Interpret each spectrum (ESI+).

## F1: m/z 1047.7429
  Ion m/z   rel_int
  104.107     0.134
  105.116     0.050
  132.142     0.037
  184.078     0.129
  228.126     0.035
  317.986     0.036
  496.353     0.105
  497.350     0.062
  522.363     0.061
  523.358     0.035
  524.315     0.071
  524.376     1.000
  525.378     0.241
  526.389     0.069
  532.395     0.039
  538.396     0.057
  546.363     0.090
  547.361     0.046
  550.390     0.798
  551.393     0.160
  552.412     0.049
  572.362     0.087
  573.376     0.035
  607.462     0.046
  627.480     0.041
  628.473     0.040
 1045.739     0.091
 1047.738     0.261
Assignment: Best ion formula, uncertain: C52H109N2O14P2+. Another ion of the same compound would help confirm this. Much of the strong signal is not assigned to this ion. Observed at 7.6 min.

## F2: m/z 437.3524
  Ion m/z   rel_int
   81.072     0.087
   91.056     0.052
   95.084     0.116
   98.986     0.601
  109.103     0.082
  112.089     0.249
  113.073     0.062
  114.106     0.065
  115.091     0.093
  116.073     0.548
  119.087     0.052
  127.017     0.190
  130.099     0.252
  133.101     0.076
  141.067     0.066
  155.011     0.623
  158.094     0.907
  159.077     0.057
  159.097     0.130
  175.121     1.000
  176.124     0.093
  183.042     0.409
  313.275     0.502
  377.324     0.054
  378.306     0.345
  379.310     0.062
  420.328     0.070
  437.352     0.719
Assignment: Probably FA 18:2 amide of arginine, C24H44N4O3, as [M+H]+. Observed at 7.6 min.
Peaks:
91.056: C7H7+
95.084: C7H11+
109.103: C8H13+
113.073: C5H9N2O+
116.073: C5H10NO2+
119.087: C9H11+
133.101: C10H13+
141.067: C6H9N2O2+
158.094: C6H12N3O2+
159.077: C6H11N2O3+
313.275: C19H37O3+ (loss of C5H8N4)
377.324: C22H41N4O+ (loss of C2H4O2)
420.328: C24H42N3O3+ (loss of NH3)
437.352: C24H45N4O3+ (precursor)

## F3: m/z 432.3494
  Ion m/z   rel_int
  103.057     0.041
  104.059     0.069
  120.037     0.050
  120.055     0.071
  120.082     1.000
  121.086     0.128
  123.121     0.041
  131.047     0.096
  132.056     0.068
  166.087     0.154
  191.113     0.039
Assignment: [M+H]+ of C27H45NO3; probably N-Stearoyl phenylalanine, CCCCCCCCCCCCCCCCCC(=O)NC(Cc1ccccc1)C(=O)O or a near isomer. Class: Carboxylic acids and derivatives. Observed at 9.2 min.
Structure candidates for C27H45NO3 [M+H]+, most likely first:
N-Stearoyl phenylalanine, CCCCCCCCCCCCCCCCCC(=O)NC(Cc1ccccc1)C(=O)O (0.77)
not listed (0.23)
Peaks:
120.082: C8H10N+
166.087: C9H12NO2+

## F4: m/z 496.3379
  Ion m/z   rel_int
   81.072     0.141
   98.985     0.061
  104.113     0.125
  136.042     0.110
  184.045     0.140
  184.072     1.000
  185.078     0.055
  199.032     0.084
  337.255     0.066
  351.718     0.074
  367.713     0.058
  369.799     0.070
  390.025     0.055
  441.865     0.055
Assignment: Best ion formula, uncertain: C24H51NO7P+. Class: Glycerophospholipids. A better scan would help confirm this. Observed at 13.3 min.
Peaks:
81.072: C6H9+
98.985: H4O4P+
184.072: C5H15NO4P+
337.255: C17H38O4P+ (loss of C7H13NO3)

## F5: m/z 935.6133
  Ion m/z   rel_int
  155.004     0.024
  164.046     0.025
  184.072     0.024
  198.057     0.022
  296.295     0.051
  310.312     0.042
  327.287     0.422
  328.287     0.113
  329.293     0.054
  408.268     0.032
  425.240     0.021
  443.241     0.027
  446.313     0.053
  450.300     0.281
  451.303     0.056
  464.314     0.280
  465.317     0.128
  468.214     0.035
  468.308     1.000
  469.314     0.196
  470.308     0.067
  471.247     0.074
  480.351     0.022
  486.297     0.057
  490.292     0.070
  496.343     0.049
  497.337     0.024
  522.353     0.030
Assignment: Tentatively CCCCCCCCCCCCCCCC(=O)OCC(COP(=O)(O)OCCN)OC or a related isomer (C22H46NO7P, [2M+H]+). Another ion of the same compound would help confirm this. Observed at 6.9 min.
Peaks:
296.295: C19H38NO+
310.312: C20H40NO+
327.287: C20H39O3+
328.287: C19H38NO3+

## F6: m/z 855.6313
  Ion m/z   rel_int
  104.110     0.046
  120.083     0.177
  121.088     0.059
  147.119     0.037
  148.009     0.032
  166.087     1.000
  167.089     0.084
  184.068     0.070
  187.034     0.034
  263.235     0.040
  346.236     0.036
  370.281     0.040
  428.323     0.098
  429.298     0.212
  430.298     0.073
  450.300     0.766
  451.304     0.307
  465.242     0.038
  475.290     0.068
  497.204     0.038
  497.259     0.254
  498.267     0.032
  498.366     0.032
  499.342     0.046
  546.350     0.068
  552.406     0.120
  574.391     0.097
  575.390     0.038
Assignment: Best ion formula, uncertain: C54H83N2O6+. Another ion of the same compound would help confirm this. Observed at 8.3 min.
Peaks:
166.087: C9H12NO2+
430.298: C26H40NO4+
450.300: C29H40NO3+
475.290: C31H39O4+
499.342: C31H47O5+
552.406: C35H54NO4+
574.391: C37H52NO4+

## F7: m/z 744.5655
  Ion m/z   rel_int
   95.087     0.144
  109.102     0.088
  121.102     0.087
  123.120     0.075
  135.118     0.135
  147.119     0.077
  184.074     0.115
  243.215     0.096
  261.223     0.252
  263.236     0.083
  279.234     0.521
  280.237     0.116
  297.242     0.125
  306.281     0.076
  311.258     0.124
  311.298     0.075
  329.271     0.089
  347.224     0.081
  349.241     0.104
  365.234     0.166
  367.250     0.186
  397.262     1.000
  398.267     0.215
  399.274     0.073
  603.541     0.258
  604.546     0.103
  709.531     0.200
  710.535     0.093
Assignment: Precursor loses H2O + NH3 to 709.531, C2H8NO4P to 603.541. By mass alone: 135.118 C10H15+, 95.087 C7H11+. Ranked ion formulas (unconfirmed): C41H78NO10+ (score 0.28, explains 92%). Observed at 9.2 min.

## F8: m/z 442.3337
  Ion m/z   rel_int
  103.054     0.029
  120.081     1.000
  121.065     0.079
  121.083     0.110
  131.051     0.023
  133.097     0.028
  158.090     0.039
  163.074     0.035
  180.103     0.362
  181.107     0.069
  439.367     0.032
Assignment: C28H44NO3+; most likely C28H43NO3 as [M+H]+. No structure assigned. Class: Carboxylic acids and derivatives. A better scan would help confirm this. Observed at 8.8 min.
Structure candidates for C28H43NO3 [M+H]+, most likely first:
CCCCCCCCCCCCCC=CC=CC(=O)NC(Cc1ccccc1)C(=O)OC (in silico) (0.11)
not listed (0.89)
Peaks:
120.081: C8H10N+
121.065: C8H9O+
180.103: C10H14NO2+

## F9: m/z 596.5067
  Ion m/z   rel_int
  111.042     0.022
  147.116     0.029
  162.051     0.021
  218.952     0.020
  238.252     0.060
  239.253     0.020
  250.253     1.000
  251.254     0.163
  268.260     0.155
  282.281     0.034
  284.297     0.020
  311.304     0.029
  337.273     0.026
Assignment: Best ion formula, uncertain: C39H66NO3+. Observed at 10.3 min.
Peaks:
238.252: C16H32N+
250.253: C17H32N+

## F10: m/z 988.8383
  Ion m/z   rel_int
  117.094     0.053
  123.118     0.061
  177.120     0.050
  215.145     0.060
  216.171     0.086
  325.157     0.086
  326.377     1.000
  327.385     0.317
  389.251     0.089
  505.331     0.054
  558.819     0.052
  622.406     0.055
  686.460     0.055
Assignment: Best ion formula, uncertain: C64H110NO6+. Observed at 11.8 min.
Peaks:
123.118: C9H15+
215.145: C15H19O+
325.157: C24H21O+
326.377: C22H48N+
389.251: C27H33O2+
505.331: C33H45O4+
622.406: C38H56NO6+

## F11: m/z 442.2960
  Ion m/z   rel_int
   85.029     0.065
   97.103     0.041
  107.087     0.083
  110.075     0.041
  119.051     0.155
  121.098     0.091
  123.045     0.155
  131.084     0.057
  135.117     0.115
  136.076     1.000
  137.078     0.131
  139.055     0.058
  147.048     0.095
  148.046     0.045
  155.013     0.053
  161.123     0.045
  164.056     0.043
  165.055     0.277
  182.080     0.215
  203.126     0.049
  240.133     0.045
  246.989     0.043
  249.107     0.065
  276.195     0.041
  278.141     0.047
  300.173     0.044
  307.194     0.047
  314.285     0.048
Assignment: Tentatively the lipid FA 18:3 amide of tyrosine (C27H39NO4, [M+H]+). Observed at 7.2 min.
Peaks:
85.029: C4H5O2+
97.103: C7H13+
107.087: C8H11+
119.051: C8H7O+
123.045: C7H7O2+
135.117: C10H15+
136.076: C8H10NO+
139.055: C11H7+
165.055: C9H9O3+
182.080: C9H12NO3+
203.126: C10H19O4+
276.195: C17H26NO2+ (loss of C10H14O2)
278.141: C15H20NO4+ (loss of C12H20)
307.194: C18H27O4+ (loss of C9H13N)
314.285: C22H36N+ (loss of C5H4O4)

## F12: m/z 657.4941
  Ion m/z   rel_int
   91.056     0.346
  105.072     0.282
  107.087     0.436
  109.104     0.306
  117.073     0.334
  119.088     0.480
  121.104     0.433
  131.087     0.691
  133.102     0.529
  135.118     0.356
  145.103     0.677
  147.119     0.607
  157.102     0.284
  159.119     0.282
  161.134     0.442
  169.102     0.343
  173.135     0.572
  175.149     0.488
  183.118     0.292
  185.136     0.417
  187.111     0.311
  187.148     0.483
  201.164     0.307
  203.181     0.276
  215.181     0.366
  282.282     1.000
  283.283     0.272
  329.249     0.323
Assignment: Ion formula C44H65O4+; adduct and structure open. Class: Fatty Acyls. Observed at 8.1 min.
Peaks:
91.056: C7H7+
105.072: C8H9+
107.087: C8H11+
131.087: C10H11+
133.102: C10H13+
135.118: C10H15+
145.103: C11H13+
147.119: C11H15+
157.102: C12H13+
159.119: C12H15+
161.134: C12H17+
169.102: C13H13+
175.149: C13H19+
183.118: C14H15+
187.111: C13H15O+
187.148: C14H19+
201.164: C15H21+
203.181: C15H23+
215.181: C16H23+
329.249: C22H33O2+

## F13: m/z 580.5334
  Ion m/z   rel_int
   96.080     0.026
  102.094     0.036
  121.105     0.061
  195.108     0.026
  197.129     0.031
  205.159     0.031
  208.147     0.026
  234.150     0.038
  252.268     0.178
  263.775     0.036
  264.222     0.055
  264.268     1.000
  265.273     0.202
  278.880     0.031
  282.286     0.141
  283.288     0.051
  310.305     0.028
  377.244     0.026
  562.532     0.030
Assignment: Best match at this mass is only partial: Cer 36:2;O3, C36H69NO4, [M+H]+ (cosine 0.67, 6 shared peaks). Observed at 9.8 min.

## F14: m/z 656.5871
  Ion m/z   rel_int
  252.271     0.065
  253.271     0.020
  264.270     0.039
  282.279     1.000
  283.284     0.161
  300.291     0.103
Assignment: Best ion formula, uncertain: C39H78NO6+. Observed at 8.3 min.
Peaks:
252.271: C17H34N+
282.279: C18H36NO+
300.291: C18H38NO2+

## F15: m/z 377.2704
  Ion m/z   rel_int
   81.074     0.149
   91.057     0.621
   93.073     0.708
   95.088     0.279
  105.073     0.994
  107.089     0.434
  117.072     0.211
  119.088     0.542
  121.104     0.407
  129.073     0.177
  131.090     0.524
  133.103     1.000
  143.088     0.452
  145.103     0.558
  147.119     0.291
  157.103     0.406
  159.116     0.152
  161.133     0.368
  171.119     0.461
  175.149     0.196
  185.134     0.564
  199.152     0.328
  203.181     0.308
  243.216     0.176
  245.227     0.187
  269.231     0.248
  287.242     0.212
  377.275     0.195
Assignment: Best ion formula, uncertain: C21H38NaO4+. Another ion of the same compound would help confirm this. Much of the strong signal is not assigned to this ion. Observed at 7.7 min.

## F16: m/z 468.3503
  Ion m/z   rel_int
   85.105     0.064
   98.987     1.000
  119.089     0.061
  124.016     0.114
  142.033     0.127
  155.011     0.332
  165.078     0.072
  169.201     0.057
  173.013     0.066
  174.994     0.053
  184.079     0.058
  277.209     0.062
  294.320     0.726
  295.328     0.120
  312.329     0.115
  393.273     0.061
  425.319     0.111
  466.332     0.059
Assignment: Tentatively the lipid LPE O-18:0 (C23H50NO6P, [M+H]+). A better scan would help confirm this. Observed at 7.4 min.
Peaks:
124.016: C2H7NO3P+
155.011: C3H8O5P+
312.329: C20H42NO+ (loss of C3H9O5P)
393.273: C20H42O5P+ (loss of C3H9NO)

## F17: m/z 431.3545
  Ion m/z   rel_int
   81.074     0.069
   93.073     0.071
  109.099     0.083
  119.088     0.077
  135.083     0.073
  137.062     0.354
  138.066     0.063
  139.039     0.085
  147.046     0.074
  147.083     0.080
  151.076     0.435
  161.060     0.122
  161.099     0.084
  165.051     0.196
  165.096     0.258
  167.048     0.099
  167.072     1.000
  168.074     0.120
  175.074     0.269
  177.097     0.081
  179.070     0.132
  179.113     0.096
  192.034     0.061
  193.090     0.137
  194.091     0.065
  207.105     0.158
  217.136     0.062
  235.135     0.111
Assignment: Best ion formula, uncertain: C28H47O3+. Observed at 10.5 min.
Peaks:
119.088: C9H11+
135.083: C9H11O+
137.062: C8H9O2+
139.039: C7H7O3+
147.046: C9H7O2+
147.083: C10H11O+
151.076: C9H11O2+
161.060: C10H9O2+
167.072: C9H11O3+
175.074: C11H11O2+
179.070: C10H11O3+
207.105: C12H15O3+
235.135: C14H19O3+ (loss of C14H28)

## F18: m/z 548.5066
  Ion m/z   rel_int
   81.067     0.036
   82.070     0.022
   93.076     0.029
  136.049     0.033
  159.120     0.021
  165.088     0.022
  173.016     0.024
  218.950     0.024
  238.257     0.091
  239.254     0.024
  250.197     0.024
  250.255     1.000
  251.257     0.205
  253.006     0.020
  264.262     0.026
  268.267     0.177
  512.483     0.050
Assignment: Tentatively the lipid Cer 35:3;O2 (C35H65NO3, [M+H]+). Observed at 10.7 min.
Peaks:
250.255: C17H32N+
268.267: C17H34NO+
512.483: C35H62NO+ (loss of 2 H2O)

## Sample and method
Organism: Mus musculus
Mass spectrometer: maXis
Study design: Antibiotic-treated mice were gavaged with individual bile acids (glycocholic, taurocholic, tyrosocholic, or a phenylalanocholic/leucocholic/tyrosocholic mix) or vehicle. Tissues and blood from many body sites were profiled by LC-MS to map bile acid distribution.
Health: healthy
Treatment: vehicle gavage
Method: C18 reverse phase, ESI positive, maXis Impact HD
Material: jejunum
Extract: methanol-water (7:3)
Background: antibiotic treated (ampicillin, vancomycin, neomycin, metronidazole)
Project: Antibiotic Mice All Tissue
Accession: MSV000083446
